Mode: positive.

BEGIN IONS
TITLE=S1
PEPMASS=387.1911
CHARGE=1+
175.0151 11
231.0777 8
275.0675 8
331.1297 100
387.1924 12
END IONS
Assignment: Formula candidates: C19H32O6P+, score 0.53; C24H28NaO3+, score 0.08. Top candidate: [M+H]+ of C19H31O6P. Under C19H32O6P+: peaks explained: 331.1297 C15H24O6P+, 275.0675 C11H16O6P+, 231.0777 C10H16O4P+, 175.0151 C6H8O4P+. Precursor loses C4H8 to 331.1297. Observed at 4.3 min.

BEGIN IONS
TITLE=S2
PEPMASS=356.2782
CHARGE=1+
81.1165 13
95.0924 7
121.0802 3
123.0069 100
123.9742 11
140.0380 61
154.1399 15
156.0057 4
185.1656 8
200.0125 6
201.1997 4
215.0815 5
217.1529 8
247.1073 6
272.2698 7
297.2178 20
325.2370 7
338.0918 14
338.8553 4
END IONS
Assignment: Ion formula probably C20H38NO4+. Observed at 3.9 min.

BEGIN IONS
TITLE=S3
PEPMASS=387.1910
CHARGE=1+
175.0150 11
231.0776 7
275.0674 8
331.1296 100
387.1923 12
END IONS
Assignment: Formula candidates: C19H32O6P+, score 0.55; C24H28NaO3+, score 0.09. Top candidate: [M+H]+ of C19H31O6P. Under C19H32O6P+: peaks explained: 331.1296 C15H24O6P+, 275.0674 C11H16O6P+, 231.0776 C10H16O4P+, 175.0150 C6H8O4P+. Precursor loses C4H8 to 331.1296. Observed at 4.5 min.

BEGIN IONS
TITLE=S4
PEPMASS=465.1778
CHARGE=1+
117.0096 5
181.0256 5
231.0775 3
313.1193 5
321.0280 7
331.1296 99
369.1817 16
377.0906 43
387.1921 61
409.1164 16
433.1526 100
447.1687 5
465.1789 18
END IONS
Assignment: Formula candidates: C20H35O8P2+, score 0.62. Top candidate: [M+H]+ of C20H34O8P2. Under C20H35O8P2+: peaks explained: 447.1687 C20H33O7P2+, 433.1526 C19H31O7P2+, 409.1164 C16H27O8P2+, 377.0906 C15H23O7P2+, 369.1817 C19H30O5P+, 321.0280 C11H15O7P2+, 313.1193 C15H22O5P+, 181.0256 C5H10O5P+. Precursor loses CH4O to 433.1526, C4H8 to 409.1164. Observed at 4.2 min.

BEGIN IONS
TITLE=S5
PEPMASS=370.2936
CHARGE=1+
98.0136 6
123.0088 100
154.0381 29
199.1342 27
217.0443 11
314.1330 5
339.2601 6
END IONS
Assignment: Ion formula probably C21H40NO4+. A better scan would help confirm this. Observed at 4.5 min.

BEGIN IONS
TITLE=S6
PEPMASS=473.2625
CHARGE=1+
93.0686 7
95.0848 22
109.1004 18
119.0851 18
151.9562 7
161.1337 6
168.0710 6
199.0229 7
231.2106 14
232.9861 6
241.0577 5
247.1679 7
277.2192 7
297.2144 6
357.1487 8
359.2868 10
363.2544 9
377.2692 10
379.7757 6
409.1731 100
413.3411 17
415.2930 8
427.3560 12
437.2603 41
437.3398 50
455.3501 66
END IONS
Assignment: By mass alone: 119.0851 C9H11+, 109.1004 C8H13+, 95.0848 C7H11+. Observed at 4.0 min.

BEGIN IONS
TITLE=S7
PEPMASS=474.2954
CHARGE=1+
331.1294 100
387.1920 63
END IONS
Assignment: Formula candidates: C24H45NO6P+, score 0.64. Top candidate: [M+H]+ of C24H44NO6P. Under C24H45NO6P+: peaks explained: 387.1920 C19H32O6P+, 331.1294 C15H24O6P+. Observed at 4.6 min.

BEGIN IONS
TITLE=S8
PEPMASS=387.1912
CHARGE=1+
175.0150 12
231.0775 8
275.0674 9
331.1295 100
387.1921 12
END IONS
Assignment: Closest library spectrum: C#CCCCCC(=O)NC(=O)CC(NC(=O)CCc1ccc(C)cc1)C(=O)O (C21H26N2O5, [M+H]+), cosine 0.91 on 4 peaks; too weak to name it. Formula candidates: C19H32O6P+, score 0.55; C24H28NaO3+, score 0.08. Top candidate: [M+H]+ of C19H31O6P. Under C19H32O6P+: assigned ions: 331.1295 C15H24O6P+, 275.0674 C11H16O6P+, 231.0775 C10H16O4P+, 175.0150 C6H8O4P+. Precursor loses C4H8 to 331.1295. Observed at 4.2 min.

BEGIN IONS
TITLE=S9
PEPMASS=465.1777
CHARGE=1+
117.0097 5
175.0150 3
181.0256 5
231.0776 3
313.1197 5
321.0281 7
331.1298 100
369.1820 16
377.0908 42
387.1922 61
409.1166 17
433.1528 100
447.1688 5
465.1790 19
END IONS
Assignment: Formula candidates: C20H35O8P2+, score 0.60. Top candidate: [M+H]+ of C20H34O8P2. Under C20H35O8P2+: main product ions: 447.1688 C20H33O7P2+, 433.1528 C19H31O7P2+, 409.1166 C16H27O8P2+, 377.0908 C15H23O7P2+, 369.1820 C19H30O5P+, 321.0281 C11H15O7P2+, 313.1197 C15H22O5P+, 181.0256 C5H10O5P+. Precursor loses CH4O to 433.1528, C4H8 to 409.1166. Observed at 4.3 min.

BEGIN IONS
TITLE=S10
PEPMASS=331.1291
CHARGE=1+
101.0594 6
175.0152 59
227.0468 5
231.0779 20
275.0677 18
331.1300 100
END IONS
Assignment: Ion formula probably C15H24O6P+. (p = 0.50). Observed at 4.4 min.
Fragment ions: 101.0594: C5H9O2+; 175.0152: C6H8O4P+; 227.0468: C10H12O4P+; 231.0779: C10H16O4P+; 275.0677: C11H16O6P+ (loss of C4H8); 331.1300: C15H24O6P+ (precursor)
Candidates for C15H23O6P [M+H]+, with the chance of each: CCCCOP(=O)(OCC1(CO)COC1)Oc1ccccc1 (in silico) (15%); something else (85%)

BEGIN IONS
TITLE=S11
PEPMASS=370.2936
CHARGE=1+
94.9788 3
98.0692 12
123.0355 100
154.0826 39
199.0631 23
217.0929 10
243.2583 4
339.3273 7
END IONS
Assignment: Ion formula probably C21H40NO4+. A better scan would help confirm this. Much of the strong signal is not assigned to this ion. Observed at 3.9 min.

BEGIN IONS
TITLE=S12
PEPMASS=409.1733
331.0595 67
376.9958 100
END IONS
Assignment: Ion formula probably C23H25N2O5+. Much of the strong signal is not assigned to this ion. Observed at 4.3 min.

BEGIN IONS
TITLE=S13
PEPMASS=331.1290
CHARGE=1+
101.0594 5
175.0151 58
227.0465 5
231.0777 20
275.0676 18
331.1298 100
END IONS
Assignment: Ion formula probably C15H24O6P+. (p = 0.50). Observed at 4.5 min.
Fragment ions: 101.0594: C5H9O2+; 175.0151: C6H8O4P+; 227.0465: C10H12O4P+; 231.0777: C10H16O4P+; 275.0676: C11H16O6P+ (loss of C4H8); 331.1298: C15H24O6P+ (precursor)
Candidates for C15H23O6P [M+H]+, with the chance of each: CCCCOP(=O)(OCC1(CO)COC1)Oc1ccccc1 (in silico) (15%); something else (85%)

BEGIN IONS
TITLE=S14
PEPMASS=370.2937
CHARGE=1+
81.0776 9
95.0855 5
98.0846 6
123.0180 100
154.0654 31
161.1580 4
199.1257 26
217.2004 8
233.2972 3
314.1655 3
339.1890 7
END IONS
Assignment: By mass alone: 154.0654 C11H8N+, 123.0180 C5H3N2O2+. Observed at 4.3 min.

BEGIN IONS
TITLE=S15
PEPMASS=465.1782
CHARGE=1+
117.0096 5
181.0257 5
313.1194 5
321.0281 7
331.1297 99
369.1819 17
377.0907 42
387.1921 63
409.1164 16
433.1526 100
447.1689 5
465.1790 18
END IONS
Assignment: Formula candidates: C20H35O8P2+, score 0.53. Top candidate: [M+H]+ of C20H34O8P2. Under C20H35O8P2+: assigned ions: 447.1689 C20H33O7P2+, 433.1526 C19H31O7P2+, 409.1164 C16H27O8P2+, 377.0907 C15H23O7P2+, 369.1819 C19H30O5P+, 321.0281 C11H15O7P2+, 313.1194 C15H22O5P+, 181.0257 C5H10O5P+. Precursor loses CH4O to 433.1526, C4H8 to 409.1164. Observed at 4.0 min.

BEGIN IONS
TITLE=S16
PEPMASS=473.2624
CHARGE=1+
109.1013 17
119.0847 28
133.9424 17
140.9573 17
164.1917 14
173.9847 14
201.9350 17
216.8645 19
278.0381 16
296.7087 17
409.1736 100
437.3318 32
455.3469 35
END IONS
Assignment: By mass alone: 119.0847 C9H11+, 109.1013 C8H13+. Observed at 4.1 min.

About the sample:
Species: Homo sapiens
MS platform: LTQ Velos ETD
Study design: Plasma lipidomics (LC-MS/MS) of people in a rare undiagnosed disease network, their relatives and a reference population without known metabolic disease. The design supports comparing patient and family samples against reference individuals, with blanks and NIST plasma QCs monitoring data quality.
Method: LC-MS/MS lipidomics positive mode
Material: blood plasma
Clinical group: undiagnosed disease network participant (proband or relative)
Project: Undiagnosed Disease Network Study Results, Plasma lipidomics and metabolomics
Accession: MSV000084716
